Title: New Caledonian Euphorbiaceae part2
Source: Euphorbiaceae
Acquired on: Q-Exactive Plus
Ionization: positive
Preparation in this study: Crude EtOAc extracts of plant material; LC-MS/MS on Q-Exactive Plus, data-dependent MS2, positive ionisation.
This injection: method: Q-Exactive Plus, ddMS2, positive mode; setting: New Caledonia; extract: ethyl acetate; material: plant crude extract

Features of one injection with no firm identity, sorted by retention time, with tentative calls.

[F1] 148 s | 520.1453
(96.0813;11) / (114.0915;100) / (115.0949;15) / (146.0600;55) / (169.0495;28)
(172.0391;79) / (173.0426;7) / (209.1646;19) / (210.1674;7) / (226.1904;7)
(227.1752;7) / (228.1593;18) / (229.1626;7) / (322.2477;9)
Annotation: Small ions: 146.0600 C9H8NO+, 114.0915 C6H12NO+, 96.0813 C6H10N+.

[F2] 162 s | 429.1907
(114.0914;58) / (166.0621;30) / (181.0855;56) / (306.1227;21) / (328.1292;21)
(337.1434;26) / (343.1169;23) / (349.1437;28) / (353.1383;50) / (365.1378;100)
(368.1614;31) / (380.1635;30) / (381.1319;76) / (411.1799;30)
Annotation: Small ions: 114.0914 C6H12NO+.

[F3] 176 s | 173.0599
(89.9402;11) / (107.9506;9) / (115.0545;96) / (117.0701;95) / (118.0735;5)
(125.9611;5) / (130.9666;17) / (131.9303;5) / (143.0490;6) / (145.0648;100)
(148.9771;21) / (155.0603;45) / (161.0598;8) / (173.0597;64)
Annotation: Small ions: 143.0490 C10H7O+, 117.0701 C9H9+, 115.0545 C9H7+.

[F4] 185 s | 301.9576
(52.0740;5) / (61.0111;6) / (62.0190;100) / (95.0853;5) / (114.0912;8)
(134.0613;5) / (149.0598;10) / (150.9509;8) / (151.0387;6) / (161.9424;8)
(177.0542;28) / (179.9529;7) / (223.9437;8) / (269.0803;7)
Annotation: Likely inorganic or metal-containing ion. This scan alone may not settle the call.

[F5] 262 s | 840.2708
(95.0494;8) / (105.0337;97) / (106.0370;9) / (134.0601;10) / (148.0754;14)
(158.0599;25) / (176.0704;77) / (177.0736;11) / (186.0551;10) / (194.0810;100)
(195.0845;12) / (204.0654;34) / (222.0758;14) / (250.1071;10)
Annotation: Small ions: 158.0599 C10H8NO+, 95.0494 C6H7O+.

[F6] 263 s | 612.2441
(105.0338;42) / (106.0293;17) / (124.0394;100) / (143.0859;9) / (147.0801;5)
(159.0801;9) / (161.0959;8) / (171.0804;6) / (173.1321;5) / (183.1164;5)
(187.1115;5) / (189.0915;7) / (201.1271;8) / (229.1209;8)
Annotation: Small ions: 143.0859 C11H11+, 124.0394 C6H6NO2+.

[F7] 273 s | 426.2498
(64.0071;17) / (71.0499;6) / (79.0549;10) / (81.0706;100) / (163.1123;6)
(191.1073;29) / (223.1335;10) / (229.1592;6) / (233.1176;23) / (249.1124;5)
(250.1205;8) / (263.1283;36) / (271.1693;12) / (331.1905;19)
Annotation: Small ions: 163.1123 C11H15O+, 81.0706 C6H9+, 79.0549 C6H7+.

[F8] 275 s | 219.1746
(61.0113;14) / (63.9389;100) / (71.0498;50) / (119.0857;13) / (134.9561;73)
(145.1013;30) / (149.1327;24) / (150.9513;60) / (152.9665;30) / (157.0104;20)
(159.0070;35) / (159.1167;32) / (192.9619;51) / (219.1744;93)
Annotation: Small ions: 159.1167 C12H15+, 149.1327 C11H17+, 145.1013 C11H13+, 119.0857 C9H11+, 71.0498 C4H7O+.
